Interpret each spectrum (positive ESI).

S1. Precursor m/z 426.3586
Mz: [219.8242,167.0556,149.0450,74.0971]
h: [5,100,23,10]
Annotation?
Likely siloxane background ion. Retention 11.9 min.

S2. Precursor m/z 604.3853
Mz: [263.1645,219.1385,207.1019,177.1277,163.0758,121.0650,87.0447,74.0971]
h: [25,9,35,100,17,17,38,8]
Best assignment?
Likely Cc1cc(CCC(=O)OCCOCCOCCOC(=O)CCc2cc(C)c(O)c(C(C)(C)C)c2)cc(C(C)(C)C)c1O (C34H50O8, [M+NH4]+). Class: Benzene and substituted derivatives. Retention 12.0 min.
Ranked candidates for C34H50O8 [M+NH4]+: Cc1cc(CCC(=O)OCCOCCOCCOC(=O)CCc2cc(C)c(O)c(C(C)(C)C)c2)cc(C(C)(C)C)c1O 70%; something else 30%
Fragment ions: m/z 263.1645 C16H23O3+; m/z 219.1385 C14H19O2+; m/z 207.1019 C12H15O3+; m/z 177.1277 C12H17O+; m/z 163.0758 C10H11O2+; m/z 121.0650 C8H9O+; m/z 87.0447 C4H7O2+

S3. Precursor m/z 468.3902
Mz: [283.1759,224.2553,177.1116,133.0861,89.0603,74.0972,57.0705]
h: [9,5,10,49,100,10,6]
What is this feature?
Likely formula C24H50O7 ([M+NH4]+, ion C24H54NO7+). Class: Organooxygen compounds. Retention 12.1 min.
Ranked candidates for C24H50O7 [M+NH4]+: Hexaethylene glycol monododecyl ether, CCCCCCCCCCCCOCCOCCOCCOCCOCCOCCO 15%; CCCCCCCCCCC(C)OCCOCCOCCOCCOCCOCCO (in silico) 5%; CCCCCCCC(CCCC)OCCOCCOCCOCCOCCOCCO 4%; something else 76%
Fragment ions: m/z 283.1759 C12H27O7+; m/z 57.0705 C4H9+

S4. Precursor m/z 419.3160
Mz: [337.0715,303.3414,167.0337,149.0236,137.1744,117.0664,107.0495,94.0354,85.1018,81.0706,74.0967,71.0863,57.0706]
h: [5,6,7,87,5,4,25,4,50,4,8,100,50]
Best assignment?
Likely formula C26H42O4 ([M+H]+, ion C26H43O4+). Class: Benzene and substituted derivatives. Retention 12.1 min.
Ranked candidates for C26H42O4 [M+H]+: Diisononyl phthalate, CC(C)CCCCCCOC(=O)c1ccccc1C(=O)OCCCCCCC(C)C 30%; 2-O-pentadecyl 1-O-propyl benzene-1,2-dicarboxylate, CCCCCCCCCCCCCCCOC(=O)c1ccccc1C(=O)OCCC 8%; Bis(3,5,5-trimethylhexyl) phthalate, CC(CCOC(=O)c1ccccc1C(=O)OCCC(C)CC(C)(C)C)CC(C)(C)C 5%; Dinonyl phthalate, CCCCCCCCCOC(=O)c1ccccc1C(=O)OCCCCCCCCC 4%; something else 53%
Fragment ions: m/z 167.0337 C8H7O4+; m/z 149.0236 C8H5O3+; m/z 107.0495 C7H7O+; m/z 85.1018 C6H13+; m/z 81.0706 C6H9+; m/z 71.0863 C5H11+; m/z 57.0706 C4H9+

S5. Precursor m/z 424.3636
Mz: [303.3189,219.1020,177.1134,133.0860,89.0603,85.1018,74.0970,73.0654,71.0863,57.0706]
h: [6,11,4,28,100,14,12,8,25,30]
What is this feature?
Tentatively Laureth-5, CCCCCCCCCCCCOCCOCCOCCOCCOCCO or a related isomer (C22H46O6, [M+NH4]+). Class: Organooxygen compounds. Retention 12.2 min.
Ranked candidates for C22H46O6 [M+NH4]+: Laureth-5, CCCCCCCCCCCCOCCOCCOCCOCCOCCO 67%; CCCCCC(C)CCCCCOCCOCCOCCOCCOCCO 7%; CCCCCCCCC(C)CCOCCOCCOCCOCCOCCO 6%; CCCCCCC(C)CCCCOCCOCCOCCOCCOCCO 3%; something else 17%
Fragment ions: m/z 85.1018 C6H13+; m/z 73.0654 C4H9O+; m/z 71.0863 C5H11+; m/z 57.0706 C4H9+

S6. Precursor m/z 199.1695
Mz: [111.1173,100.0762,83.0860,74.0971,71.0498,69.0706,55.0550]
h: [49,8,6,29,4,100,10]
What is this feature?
Likely formula C12H22O2 ([M+H]+, ion C12H23O2+). Retention 12.2 min.
Fragment ions: m/z 111.1173 C8H15+ loss of C4H8O2; m/z 83.0860 C6H11+; m/z 71.0498 C4H7O+; m/z 69.0706 C5H9+; m/z 55.0550 C4H7+

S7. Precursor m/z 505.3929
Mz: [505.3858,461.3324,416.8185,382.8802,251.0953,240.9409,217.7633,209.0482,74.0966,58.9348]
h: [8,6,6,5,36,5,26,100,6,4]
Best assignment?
By mass alone: 74.0966 C4H12N+. Tentative formulas, best first: C28H57O5S+ (score 0.23, explains 53%). Retention 12.5 min.

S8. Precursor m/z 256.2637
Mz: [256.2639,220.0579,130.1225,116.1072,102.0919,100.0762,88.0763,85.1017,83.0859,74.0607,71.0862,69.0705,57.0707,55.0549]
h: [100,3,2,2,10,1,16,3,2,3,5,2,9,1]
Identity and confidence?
Likely Palmitamide, CCCCCCCCCCCCCCCC(N)=O or a close isomer (C16H33NO, [M+H]+). Class: Fatty Acyls. Retention 12.5 min.
Ranked candidates for C16H33NO [M+H]+: Palmitamide, CCCCCCCCCCCCCCCC(N)=O 87%; something else 13%
Fragment ions: m/z 256.2639 C16H34NO+ precursor; m/z 130.1225 C7H16NO+; m/z 116.1072 C6H14NO+; m/z 102.0919 C5H12NO+; m/z 100.0762 C5H10NO+; m/z 88.0763 C4H10NO+; m/z 85.1017 C6H13+; m/z 83.0859 C6H11+; m/z 74.0607 C3H8NO+; m/z 71.0862 C5H11+; m/z 69.0705 C5H9+; m/z 57.0707 C4H9+; m/z 55.0549 C4H7+

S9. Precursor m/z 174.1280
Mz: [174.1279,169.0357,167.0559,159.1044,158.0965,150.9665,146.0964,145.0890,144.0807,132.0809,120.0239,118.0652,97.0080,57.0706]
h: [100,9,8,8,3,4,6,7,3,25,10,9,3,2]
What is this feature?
Likely formula C12H15N ([M+H]+, ion C12H16N+). Retention 12.5 min.
Ranked candidates for C12H15N [M+H]+: 2,2,4-Trimethyl-1,2-dihydroquinoline, CC1=CC(C)(C)Nc2ccccc21 20%; something else 80%
Fragment ions: m/z 174.1279 C12H16N+ precursor; m/z 159.1044 C11H13N+•; m/z 158.0965 C11H12N+ loss of CH4; m/z 146.0964 C10H12N+ loss of C2H4; m/z 145.0890 C10H11N+•; m/z 144.0807 C10H10N+ loss of C2H6; m/z 132.0809 C9H10N+ loss of C3H6; m/z 118.0652 C8H8N+ loss of C4H8; m/z 57.0706 C4H9+

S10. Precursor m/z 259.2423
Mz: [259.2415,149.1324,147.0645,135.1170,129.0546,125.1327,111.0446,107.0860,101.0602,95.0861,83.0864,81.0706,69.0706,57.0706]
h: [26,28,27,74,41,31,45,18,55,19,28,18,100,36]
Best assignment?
Ion formula probably C19H31+. Retention 12.5 min.
Fragment ions: m/z 259.2415 C19H31+ precursor; m/z 149.1324 C11H17+; m/z 135.1170 C10H15+; m/z 125.1327 C9H17+; m/z 107.0860 C8H11+; m/z 95.0861 C7H11+; m/z 83.0864 C6H11+; m/z 81.0706 C6H9+; m/z 69.0706 C5H9+; m/z 57.0706 C4H9+

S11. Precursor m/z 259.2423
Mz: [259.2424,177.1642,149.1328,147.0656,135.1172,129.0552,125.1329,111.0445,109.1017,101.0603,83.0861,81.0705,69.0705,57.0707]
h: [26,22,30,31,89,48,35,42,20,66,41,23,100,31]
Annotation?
Ion formula probably C19H31+. Retention 12.9 min.
Fragment ions: m/z 259.2424 C19H31+ precursor; m/z 177.1642 C13H21+ loss of C6H10; m/z 149.1328 C11H17+; m/z 135.1172 C10H15+; m/z 125.1329 C9H17+; m/z 109.1017 C8H13+; m/z 83.0861 C6H11+; m/z 81.0705 C6H9+; m/z 69.0705 C5H9+; m/z 57.0707 C4H9+

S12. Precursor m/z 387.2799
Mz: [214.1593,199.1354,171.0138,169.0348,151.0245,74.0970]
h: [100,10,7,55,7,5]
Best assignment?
Likely formula C27H34N2 ([M+H]+, ion C27H35N2+). Retention 12.9 min.
Ranked candidates for C27H34N2 [M+H]+: CC1=CC(C)(C)Nc2ccc(C(C)(C)c3ccc4c(c3)C(C)=CC(C)(C)N4)cc21 46%; something else 54%
Fragment ions: m/z 214.1593 C15H20N+; m/z 199.1354 C14H17N+•; m/z 74.0970 C4H12N+

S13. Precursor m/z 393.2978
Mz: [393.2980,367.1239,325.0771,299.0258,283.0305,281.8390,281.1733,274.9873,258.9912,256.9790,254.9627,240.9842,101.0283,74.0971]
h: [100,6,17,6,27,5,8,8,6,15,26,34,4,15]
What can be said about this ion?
Ion formula C22H42NaO4+; adduct and structure open. Another ion of the same compound would help confirm this. Much of the strong signal is not assigned to this ion. Retention 13.0 min.

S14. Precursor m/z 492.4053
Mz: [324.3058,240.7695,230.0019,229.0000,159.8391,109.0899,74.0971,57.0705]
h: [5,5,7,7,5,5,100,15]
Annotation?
Tentative formulas, best first: C30H54NO4+ (score 0.83, explains 49%). The first would be C30H53NO4 as [M+H]+. If C30H54NO4+: assigned ions: 74.0971 C4H12N+, 57.0705 C4H9+. Retention 13.1 min.

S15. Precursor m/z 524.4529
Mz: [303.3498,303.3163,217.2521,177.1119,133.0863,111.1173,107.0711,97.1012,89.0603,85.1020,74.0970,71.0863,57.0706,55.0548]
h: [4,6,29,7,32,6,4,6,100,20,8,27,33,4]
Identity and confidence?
Tentatively CCCCCCCCCCCCCCCCOCCOCCOCCOCCOCCOCCO or a related isomer (C28H58O7, [M+NH4]+). Class: Organooxygen compounds. Retention 13.4 min.
Ranked candidates for C28H58O7 [M+NH4]+: CCCCCCCCCCCCCCCCOCCOCCOCCOCCOCCOCCO 66%; something else 34%
Fragment ions: m/z 111.1173 C8H15+; m/z 107.0711 C4H11O3+; m/z 97.1012 C7H13+; m/z 85.1020 C6H13+; m/z 71.0863 C5H11+; m/z 57.0706 C4H9+; m/z 55.0548 C4H7+

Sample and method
Instrument: Q Exactive HF
Sample metadata: method: native setup; run type: pooled QC
Data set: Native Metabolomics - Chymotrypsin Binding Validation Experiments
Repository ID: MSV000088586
